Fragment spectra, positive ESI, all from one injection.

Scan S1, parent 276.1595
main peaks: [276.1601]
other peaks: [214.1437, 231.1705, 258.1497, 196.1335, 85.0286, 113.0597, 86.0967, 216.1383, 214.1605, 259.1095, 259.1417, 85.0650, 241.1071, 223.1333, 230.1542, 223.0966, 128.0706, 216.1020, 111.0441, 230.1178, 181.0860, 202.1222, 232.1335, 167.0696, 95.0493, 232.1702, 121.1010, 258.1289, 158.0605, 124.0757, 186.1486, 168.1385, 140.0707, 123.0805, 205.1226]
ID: Composition C16H22NO3+; not identified further. Retention 2.2 min.
Assigned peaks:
276.1601: precursor
258.1497: C16H20NO2+ (H2O lost)
232.1702: C15H22NO+ (CO2 lost)
232.1335: C14H18NO2+ (C2H4O lost)
230.1542: C15H20NO+ (CH2O2 lost)
230.1178: C14H16NO2+ (C2H6O lost)
223.1333: C13H19O3+ (C3H3N lost)
216.1383: C14H18NO+ (C2H4O2 lost)
216.1020: C13H14NO2+ (C3H8O lost)
205.1226: C13H17O2+ (C3H5NO lost)
202.1222: C13H16NO+ (C3H6O2 lost)
196.1335: C11H18NO2+ (C5H4O lost)
181.0860: C10H13O3+ (C6H9N lost)
168.1385: C10H18NO+
167.0696: C9H11O3+
158.0605: C10H8NO+
140.0707: C7H10NO2+
128.0706: C6H10NO2+
124.0757: C7H10NO+
123.0805: C8H11O+
113.0597: C6H9O2+
111.0441: C6H7O2+
95.0493: C6H7O+
86.0967: C5H12N+
85.0650: C5H9O+
85.0286: C4H5O2+

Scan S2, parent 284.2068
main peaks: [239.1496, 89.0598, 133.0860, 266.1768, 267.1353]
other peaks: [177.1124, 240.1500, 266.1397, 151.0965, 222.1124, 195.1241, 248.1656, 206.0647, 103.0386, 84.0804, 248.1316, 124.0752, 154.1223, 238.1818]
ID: Ion C12H30NO6+, likely [M+NH4]+ of C12H26O6; structure open. Likely class: Organooxygen compounds. Retention 2.2 min.
Possible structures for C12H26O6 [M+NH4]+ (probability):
3,6,9,12,15-Pentaoxaheptadecan-1-ol, CCOCCOCCOCCOCCOCCO (0.41)
something else (0.59)
Assigned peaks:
239.1496: C10H23O6+ (C2H7N lost)
151.0965: C6H15O4+
133.0860: C6H13O3+
89.0598: C4H9O2+

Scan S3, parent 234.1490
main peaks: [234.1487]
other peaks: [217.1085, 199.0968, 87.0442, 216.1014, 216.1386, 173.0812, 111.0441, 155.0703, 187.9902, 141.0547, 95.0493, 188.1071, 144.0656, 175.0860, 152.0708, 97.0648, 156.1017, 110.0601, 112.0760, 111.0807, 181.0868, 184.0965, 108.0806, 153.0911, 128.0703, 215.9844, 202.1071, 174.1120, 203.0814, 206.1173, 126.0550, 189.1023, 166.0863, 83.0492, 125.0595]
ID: Tentative composition C14H20NO2+. Retention 2.2 min.

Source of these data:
Source given for the study: Ocean Environmental Samples
MS platform: Q Exactive
Method: Q Exactive
Project: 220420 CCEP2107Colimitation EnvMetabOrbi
